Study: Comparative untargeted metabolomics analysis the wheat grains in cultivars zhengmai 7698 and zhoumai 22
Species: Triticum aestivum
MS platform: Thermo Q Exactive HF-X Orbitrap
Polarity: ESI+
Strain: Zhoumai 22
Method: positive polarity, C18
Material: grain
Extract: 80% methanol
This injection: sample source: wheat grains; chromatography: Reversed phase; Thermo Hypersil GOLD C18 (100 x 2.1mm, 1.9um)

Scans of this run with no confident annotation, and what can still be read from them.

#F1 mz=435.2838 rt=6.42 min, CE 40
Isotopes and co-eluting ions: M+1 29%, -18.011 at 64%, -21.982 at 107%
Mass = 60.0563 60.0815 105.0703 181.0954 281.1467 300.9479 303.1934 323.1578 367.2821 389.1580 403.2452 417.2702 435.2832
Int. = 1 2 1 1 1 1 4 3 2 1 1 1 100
assignment = - [C3H10N+] [C8H9+] [C7H14N2NaO2+] - - - [C14H24N2NaO5+] [C20H40NaO4+ loss of C2N2O] - - - [C22H40N2NaO5+ precursor]
ID: Likely formula C22H40N2O5 ([M+Na]+, ion C22H40N2NaO5+). This ion alone may not settle the call.

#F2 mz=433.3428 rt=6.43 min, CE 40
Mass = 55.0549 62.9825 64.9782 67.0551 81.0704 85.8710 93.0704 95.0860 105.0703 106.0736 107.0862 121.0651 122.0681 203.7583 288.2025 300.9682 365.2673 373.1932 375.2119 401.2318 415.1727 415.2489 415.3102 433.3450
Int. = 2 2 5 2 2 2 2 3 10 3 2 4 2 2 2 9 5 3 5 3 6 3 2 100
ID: By mass alone: 121.0651 C8H9O+, 107.0862 C8H11+, 105.0703 C8H9+, 95.0860 C7H11+, 93.0704 C7H9+, 81.0704 C6H9+, 67.0551 C5H7+, 55.0549 C4H7+. No confident formula. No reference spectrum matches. The spectrum may be mixed.

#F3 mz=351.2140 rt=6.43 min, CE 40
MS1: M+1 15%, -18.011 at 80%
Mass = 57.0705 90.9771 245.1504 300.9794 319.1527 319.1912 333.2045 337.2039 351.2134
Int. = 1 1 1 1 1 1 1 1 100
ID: Best ion formula, uncertain: C18H32NaO5+. This scan alone may not settle the call.

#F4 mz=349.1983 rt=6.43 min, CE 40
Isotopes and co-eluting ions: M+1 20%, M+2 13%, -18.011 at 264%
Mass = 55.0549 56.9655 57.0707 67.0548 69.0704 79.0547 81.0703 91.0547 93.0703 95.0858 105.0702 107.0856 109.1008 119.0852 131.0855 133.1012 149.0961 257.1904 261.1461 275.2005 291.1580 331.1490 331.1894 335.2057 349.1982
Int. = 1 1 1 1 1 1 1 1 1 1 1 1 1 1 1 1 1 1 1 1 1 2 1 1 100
assignment = [C4H7+] - [C4H9+] [C5H7+] [C5H9+] [C6H7+] [C6H9+] [C7H7+] [C7H9+] [C7H11+] [C8H9+] [C8H11+] [C8H13+] [C9H11+] [C10H11+] [C10H13+] [C10H13O+] [C18H25O+ loss of H5NaO4] [C14H22NaO3+ loss of C4H8O2] [C18H27O2+ loss of H3NaO3] [C15H24NaO4+ loss of C3H6O] - [C18H28NaO4+ loss of H2O] - [C18H30NaO5+ precursor]
ID: Best ion formula, uncertain: C18H30NaO5+.

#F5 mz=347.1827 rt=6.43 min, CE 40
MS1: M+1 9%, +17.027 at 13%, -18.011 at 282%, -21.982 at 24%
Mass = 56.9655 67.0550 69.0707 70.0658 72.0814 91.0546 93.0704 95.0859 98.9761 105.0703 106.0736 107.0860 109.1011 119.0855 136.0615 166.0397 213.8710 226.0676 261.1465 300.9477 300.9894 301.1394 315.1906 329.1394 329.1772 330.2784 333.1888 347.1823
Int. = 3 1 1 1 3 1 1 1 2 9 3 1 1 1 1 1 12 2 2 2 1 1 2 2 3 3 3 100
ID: Best ion formula, uncertain: C18H28NaO5+. This ion alone may not settle the call.

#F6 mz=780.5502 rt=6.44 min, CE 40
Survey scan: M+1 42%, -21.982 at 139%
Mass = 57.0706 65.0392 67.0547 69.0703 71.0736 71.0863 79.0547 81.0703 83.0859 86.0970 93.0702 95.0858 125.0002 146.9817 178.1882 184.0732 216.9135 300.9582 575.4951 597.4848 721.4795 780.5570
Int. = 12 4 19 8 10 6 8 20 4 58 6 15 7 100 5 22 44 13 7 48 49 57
assignment = [C4H9+] [C5H5+] [C5H7+] [C5H9+] - [C5H11+] [C6H7+] [C6H9+] [C6H11+] [C5H12N+] [C7H9+] [C7H11+] - [C2H5NaO4P+] - - - - - - [C39H71NaO8P+ loss of C3H9N] [C42H80NNaO8P+ precursor]
ID: Likely formula C42H80NO8P ([M+Na]+, ion C42H80NNaO8P+). Likely class: Glycerophospholipids.

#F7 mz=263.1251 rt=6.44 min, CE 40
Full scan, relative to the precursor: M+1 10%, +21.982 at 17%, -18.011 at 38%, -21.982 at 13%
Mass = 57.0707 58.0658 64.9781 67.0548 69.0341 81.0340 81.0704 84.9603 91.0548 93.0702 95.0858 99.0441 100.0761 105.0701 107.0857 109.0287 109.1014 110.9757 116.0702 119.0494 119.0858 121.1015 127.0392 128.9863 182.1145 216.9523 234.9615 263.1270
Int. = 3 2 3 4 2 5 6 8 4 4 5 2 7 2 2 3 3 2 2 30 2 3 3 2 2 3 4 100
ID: By mass alone: 127.0392 C6H7O3+, 121.1015 C9H13+, 119.0858 C9H11+, 109.1014 C8H13+, 109.0287 C6H5O2+, 107.0857 C8H11+, 105.0701 C8H9+, 100.0761 C5H10NO+, 99.0441 C5H7O2+, 95.0858 C7H11+, 93.0702 C7H9+, 91.0548 C7H7+, 81.0704 C6H9+, 81.0340 C5H5O+, 69.0341 C4H5O+, 67.0548 C5H7+, 58.0658 C3H8N+, 57.0707 C4H9+. No confident formula. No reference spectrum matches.

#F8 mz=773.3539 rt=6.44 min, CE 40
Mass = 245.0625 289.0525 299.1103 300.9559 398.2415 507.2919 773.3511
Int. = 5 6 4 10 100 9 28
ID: Best ion formula, uncertain: C44H53O12+. This ion alone may not settle the call. The spectrum may be mixed.

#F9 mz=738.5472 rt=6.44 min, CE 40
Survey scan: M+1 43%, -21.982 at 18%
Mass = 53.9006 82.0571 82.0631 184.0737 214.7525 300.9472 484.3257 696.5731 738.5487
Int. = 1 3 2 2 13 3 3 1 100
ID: Best ion formula, uncertain: C40H77NNaO9+. This scan alone may not settle the call.

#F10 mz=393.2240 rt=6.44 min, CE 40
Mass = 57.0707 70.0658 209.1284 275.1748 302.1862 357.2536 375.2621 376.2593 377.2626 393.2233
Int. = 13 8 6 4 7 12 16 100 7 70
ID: By mass alone: 70.0658 C4H8N+, 57.0707 C4H9+. No confident formula. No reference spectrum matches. The spectrum may be mixed.

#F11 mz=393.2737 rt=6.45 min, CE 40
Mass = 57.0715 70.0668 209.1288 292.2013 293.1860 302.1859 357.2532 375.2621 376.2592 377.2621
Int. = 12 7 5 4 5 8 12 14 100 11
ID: The ion is C22H37N2O4+. This scan alone may not settle the call. Some main peaks are unassigned, so the spectrum may be mixed. The spectrum may be mixed.

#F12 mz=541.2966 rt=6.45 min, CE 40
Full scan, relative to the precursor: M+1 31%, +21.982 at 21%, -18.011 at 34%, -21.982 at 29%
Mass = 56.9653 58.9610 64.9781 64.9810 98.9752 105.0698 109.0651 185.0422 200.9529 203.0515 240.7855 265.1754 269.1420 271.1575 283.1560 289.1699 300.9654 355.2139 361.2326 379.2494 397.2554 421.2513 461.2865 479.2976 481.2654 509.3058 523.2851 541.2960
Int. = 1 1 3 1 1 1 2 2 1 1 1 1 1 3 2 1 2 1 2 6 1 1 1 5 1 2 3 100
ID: By mass alone: 109.0651 C7H9O+, 105.0698 C8H9+. No confident formula. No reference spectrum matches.

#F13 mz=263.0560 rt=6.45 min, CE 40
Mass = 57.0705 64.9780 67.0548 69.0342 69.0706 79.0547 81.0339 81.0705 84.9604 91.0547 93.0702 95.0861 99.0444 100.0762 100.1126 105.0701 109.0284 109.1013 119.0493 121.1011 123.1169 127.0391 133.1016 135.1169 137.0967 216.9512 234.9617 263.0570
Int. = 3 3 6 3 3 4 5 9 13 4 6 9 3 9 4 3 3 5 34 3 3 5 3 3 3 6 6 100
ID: By mass alone: 127.0391 C6H7O3+, 105.0701 C8H9+, 100.0762 C5H10NO+, 99.0444 C5H7O2+, 93.0702 C7H9+, 91.0547 C7H7+, 81.0339 C5H5O+, 79.0547 C6H7+, 69.0342 C4H5O+, 67.0548 C5H7+, 57.0705 C4H9+. No confident formula. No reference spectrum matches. The spectrum may be mixed.

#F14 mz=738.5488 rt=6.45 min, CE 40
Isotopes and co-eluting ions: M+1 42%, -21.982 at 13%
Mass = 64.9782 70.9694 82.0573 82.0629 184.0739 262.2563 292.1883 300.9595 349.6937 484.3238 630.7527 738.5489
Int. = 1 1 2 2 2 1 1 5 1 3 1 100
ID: Tentative formulas, best first: C40H77NNaO9+ (score 0.16, explains 42%). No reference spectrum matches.

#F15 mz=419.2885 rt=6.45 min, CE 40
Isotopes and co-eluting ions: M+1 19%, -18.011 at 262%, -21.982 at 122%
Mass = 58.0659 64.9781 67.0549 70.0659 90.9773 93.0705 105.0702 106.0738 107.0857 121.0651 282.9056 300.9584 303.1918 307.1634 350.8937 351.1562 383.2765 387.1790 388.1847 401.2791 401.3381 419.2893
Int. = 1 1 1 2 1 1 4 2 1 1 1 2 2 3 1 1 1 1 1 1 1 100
assignment = [C3H8N+] - [C5H7+] [C4H8N+] - [C7H9+] [C8H9+] - [C8H11+] [C8H9O+] - - - [C14H24N2NaO4+] - - - - - [C22H38N2NaO3+ loss of H2O] - [C22H40N2NaO4+ precursor]
ID: Best ion formula, uncertain: C22H40N2NaO4+. This ion alone may not settle the call.

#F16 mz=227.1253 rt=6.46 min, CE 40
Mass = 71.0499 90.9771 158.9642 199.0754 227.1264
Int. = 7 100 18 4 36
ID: Best ion formula, uncertain: C10H20NaO4+. The call may need more than this one scan. Some main peaks are unassigned, so the spectrum may be mixed. The spectrum may be mixed.

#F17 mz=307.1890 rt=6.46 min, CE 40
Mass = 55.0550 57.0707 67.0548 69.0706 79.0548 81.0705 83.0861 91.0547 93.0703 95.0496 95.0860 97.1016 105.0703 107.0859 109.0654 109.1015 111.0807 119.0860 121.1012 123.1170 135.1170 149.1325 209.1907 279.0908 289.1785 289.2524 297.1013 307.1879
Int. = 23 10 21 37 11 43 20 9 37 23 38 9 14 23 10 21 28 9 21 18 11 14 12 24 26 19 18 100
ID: Losses from the precursor: H2O to 289.1785. By mass alone: 149.1325 C11H17+, 135.1170 C10H15+, 123.1170 C9H15+, 121.1012 C9H13+, 119.0860 C9H11+, 111.0807 C7H11O+, 109.1015 C8H13+, 109.0654 C7H9O+, 107.0859 C8H11+, 105.0703 C8H9+, 97.1016 C7H13+, 95.0860 C7H11+, 95.0496 C6H7O+, 93.0703 C7H9+, 91.0547 C7H7+, 83.0861 C6H11+, 81.0705 C6H9+, 79.0548 C6H7+, 69.0706 C5H9+, 67.0548 C5H7+, 57.0707 C4H9+, 55.0550 C4H7+. No confident formula. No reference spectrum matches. The spectrum may be mixed.

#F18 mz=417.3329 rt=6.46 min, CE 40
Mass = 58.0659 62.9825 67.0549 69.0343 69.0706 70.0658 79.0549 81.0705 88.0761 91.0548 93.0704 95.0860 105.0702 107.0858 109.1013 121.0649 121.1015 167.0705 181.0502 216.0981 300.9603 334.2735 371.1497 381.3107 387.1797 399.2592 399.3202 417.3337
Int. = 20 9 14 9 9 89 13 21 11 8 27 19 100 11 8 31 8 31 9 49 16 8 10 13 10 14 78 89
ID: By mass alone: 121.1015 C9H13+, 121.0649 C8H9O+, 109.1013 C8H13+, 107.0858 C8H11+, 105.0702 C8H9+, 95.0860 C7H11+, 93.0704 C7H9+, 91.0548 C7H7+, 88.0761 C4H10NO+, 81.0705 C6H9+, 79.0549 C6H7+, 70.0658 C4H8N+, 69.0706 C5H9+, 69.0343 C4H5O+, 67.0549 C5H7+, 58.0659 C3H8N+. No confident formula. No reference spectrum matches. The spectrum may be mixed.

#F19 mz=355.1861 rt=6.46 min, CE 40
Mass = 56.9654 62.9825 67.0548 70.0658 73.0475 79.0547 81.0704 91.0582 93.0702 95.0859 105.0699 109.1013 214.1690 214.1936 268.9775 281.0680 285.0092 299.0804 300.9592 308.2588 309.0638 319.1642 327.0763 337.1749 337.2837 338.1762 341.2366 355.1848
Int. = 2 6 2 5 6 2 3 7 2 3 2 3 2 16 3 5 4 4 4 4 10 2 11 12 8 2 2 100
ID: By mass alone: 109.1013 C8H13+, 105.0699 C8H9+, 95.0859 C7H11+, 93.0702 C7H9+, 81.0704 C6H9+, 79.0547 C6H7+, 70.0658 C4H8N+, 67.0548 C5H7+. No confident formula. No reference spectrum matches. The spectrum may be mixed.
